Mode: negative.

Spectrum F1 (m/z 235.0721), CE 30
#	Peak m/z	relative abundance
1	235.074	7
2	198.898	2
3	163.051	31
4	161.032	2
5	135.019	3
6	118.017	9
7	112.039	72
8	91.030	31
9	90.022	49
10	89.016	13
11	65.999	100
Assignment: Fragment formulas: 112.039 C5H6NO2-, 65.999 C3NO-. Likely diethyl (E)-2,4-dicyanopent-2-enedioate, CCOC(=O)C(C#N)=CC(C#N)C(=O)OCC (C11H12N2O4, [M-H]-). Class: Carboxylic acids and derivatives. Estimated probability 0.73. Observed at 0.4 min.
Possible structures for C11H12N2O4 [M-H]- (probability): diethyl (E)-2,4-dicyanopent-2-enedioate, CCOC(=O)C(C#N)=CC(C#N)C(=O)OCC 0.73; not listed 0.27

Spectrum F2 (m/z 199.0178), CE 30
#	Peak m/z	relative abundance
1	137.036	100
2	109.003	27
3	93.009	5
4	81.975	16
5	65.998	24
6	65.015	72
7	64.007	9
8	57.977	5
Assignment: Peaks explained: 137.036 C6H5N2O2-, 109.003 C4HN2O2-, 65.015 C3HN2-. C7H7N2O3S-; most likely C7H8N2O3S as [M-H]-. No structure assigned. Estimated probability 0.73. Observed at 0.4 min.

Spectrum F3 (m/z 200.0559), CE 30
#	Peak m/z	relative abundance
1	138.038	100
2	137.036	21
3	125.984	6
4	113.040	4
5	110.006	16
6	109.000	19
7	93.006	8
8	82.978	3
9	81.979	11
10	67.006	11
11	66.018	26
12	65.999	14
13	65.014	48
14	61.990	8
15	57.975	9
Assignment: The ion is C8H10NO5-. This ion alone may not settle the call. Some main peaks are unassigned, so the spectrum may be mixed. Observed at 0.4 min.

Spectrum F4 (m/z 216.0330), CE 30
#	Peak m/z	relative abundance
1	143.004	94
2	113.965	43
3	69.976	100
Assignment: Peaks explained: 113.965 C3NO2S-, 69.976 C2NS-. Tentative composition C8H10NO4S-. Estimated probability 0.68. Observed at 0.4 min.

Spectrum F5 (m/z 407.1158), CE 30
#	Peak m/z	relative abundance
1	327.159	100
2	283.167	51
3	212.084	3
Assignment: C20H23O7S-; most likely C20H24O7S as [M-H]-. No structure assigned. Estimated probability 0.89. Observed at 0.4 min.

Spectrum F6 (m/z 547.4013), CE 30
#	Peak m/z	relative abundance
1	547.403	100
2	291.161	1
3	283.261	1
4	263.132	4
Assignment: Fragment formulas: 291.161 C17H23O4-, 263.132 C15H19O4-. Tentative composition C33H55O6-. Estimated probability 0.61. Observed at 0.4 min.
Possible structures for C33H56O6 [M-H]- (probability): 3-(2,3,5,6-tetrahexoxyphenyl)prop-2-enoic acid, CCCCCCOc1cc(OCCCCCC)c(OCCCCCC)c(C=CC(=O)O)c1OCCCCCC 0.37; not listed 0.63

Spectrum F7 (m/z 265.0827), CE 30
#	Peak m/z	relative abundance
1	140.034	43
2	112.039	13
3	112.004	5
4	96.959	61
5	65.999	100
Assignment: Tentative composition C12H13N2O5-. This ion alone may not settle the call. Estimated probability 0.78. Observed at 0.4 min.

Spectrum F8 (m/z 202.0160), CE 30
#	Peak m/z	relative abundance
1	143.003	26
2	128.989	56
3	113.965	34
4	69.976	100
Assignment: C7H8NO4S-; most likely C7H9NO4S as [M-H]-. No structure assigned. Estimated probability 0.86. Observed at 0.4 min.

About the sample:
Source given for the study: Galaxea fascicularis, Clavularia inflata
Acquired on: ABI Sciex 6600 TripleTOF
Method: HILIC, negative mode
Treatment: heat stress (33 °C)
Time: 72 h
Material: whole coral holobiont
Run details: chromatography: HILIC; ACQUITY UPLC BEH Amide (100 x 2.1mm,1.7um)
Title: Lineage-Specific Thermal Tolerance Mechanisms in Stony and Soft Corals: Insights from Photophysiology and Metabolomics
